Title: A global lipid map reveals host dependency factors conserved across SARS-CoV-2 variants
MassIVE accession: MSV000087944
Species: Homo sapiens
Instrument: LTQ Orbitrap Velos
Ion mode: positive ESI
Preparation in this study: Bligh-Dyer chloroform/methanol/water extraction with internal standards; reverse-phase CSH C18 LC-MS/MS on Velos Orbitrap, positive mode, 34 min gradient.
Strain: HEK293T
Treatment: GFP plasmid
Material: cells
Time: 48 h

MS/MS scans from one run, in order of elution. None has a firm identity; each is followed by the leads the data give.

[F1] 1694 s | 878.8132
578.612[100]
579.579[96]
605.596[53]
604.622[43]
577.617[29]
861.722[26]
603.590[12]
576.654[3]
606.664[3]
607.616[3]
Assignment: Composition C55H106NO6+; not identified further. The selected precursor is its M+2 isotope peak.

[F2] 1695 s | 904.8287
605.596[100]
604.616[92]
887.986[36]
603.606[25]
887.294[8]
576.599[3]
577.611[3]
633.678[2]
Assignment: Best ion formula, uncertain: C57H108NO6+. The selected precursor is its M+2 isotope peak.

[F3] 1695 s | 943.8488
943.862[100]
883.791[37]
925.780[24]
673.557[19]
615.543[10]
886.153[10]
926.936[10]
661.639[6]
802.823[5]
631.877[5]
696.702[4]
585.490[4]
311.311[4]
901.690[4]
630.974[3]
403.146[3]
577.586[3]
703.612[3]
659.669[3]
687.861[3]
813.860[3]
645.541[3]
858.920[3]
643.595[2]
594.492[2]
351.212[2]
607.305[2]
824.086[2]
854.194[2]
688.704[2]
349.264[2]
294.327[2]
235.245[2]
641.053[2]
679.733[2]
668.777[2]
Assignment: Best ion formula, uncertain: C59H111N2O6+. Another ion of the same compound would help confirm this. Confidence 0.84.
Annotated peaks: m/z 585.490 C38H65O4+ | m/z 673.557 C41H73N2O5+ | m/z 802.823 C57H104N+ | m/z 813.860 C55H109N2O+ | m/z 883.791 C56H103N2O5+

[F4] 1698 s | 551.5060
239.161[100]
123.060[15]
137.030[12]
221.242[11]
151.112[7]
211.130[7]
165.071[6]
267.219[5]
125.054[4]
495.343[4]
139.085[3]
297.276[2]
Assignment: Composition C35H67O4+; not identified further. A better scan would help confirm this. Much of the strong signal is not assigned to this ion.

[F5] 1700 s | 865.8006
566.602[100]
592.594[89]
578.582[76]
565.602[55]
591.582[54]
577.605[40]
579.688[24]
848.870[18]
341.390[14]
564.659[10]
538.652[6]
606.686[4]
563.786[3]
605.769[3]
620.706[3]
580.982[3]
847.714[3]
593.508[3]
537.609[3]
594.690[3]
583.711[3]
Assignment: Best ion formula, uncertain: C53H105N2O6+. A better scan would help confirm this. Confidence 0.77.
Annotated peaks: m/z 341.390 C22H49N2+ | m/z 577.605 C38H77N2O+

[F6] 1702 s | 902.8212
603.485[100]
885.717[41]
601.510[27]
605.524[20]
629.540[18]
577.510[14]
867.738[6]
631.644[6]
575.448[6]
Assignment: Best ion formula, uncertain: C57H108NO6+.

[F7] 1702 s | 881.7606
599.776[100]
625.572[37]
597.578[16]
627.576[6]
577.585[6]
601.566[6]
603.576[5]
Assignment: Composition C55H102NaO6+; not identified further. A better scan would help confirm this. Much of the strong signal is not assigned to this ion.

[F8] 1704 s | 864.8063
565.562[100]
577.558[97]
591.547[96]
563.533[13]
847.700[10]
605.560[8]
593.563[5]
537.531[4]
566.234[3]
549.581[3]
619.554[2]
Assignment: Best ion formula, uncertain: C54H106NO6+.

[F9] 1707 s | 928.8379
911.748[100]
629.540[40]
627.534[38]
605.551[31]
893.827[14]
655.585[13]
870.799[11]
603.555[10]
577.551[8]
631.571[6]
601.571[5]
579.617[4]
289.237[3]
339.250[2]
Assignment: Composition C59H110NO6+; not identified further.

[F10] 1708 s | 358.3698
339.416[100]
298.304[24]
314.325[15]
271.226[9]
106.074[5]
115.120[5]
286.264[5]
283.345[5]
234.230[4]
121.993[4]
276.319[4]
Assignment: Best ion formula, uncertain: C22H48NO2+. Much of the strong signal is not assigned to this ion.

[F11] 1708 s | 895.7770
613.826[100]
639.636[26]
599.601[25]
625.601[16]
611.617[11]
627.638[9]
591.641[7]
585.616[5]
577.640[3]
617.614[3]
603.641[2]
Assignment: Composition C56H104NaO6+; not identified further. A better scan would help confirm this.

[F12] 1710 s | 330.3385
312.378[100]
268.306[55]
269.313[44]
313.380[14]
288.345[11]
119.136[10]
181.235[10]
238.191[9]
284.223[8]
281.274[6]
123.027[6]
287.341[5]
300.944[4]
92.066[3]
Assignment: Composition C20H44NO2+; not identified further. Much of the strong signal is not assigned to this ion.

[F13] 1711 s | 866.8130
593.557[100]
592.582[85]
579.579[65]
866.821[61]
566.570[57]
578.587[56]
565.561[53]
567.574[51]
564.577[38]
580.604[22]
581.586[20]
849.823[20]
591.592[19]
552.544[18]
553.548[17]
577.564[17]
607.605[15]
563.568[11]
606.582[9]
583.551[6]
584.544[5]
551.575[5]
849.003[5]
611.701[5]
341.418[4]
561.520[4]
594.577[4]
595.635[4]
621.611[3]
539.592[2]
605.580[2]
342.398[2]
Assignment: Best ion formula, uncertain: C54H106NO6+. The selected precursor is its M+2 isotope peak.

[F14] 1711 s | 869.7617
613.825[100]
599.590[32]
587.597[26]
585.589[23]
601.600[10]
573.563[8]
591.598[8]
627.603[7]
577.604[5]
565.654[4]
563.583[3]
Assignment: Composition C54H102NaO6+; not identified further. A better scan would help confirm this.

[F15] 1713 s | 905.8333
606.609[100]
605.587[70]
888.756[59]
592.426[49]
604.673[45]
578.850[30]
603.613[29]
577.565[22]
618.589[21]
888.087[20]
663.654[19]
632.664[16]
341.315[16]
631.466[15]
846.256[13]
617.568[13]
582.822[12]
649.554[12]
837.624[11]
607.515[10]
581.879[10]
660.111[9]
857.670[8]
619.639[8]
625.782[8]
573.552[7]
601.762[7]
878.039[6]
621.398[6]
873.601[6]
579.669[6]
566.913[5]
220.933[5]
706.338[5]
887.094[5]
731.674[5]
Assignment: Best ion formula, uncertain: C56H109N2O6+. Another ion of the same compound would help confirm this.

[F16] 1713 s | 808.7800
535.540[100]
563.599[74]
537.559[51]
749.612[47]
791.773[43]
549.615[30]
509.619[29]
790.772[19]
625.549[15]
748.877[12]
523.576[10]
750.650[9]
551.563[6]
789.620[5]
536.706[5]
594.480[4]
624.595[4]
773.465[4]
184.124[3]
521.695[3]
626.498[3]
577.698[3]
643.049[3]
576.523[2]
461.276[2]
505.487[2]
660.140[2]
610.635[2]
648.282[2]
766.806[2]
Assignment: Best ion formula, uncertain: C51H102NO5+.
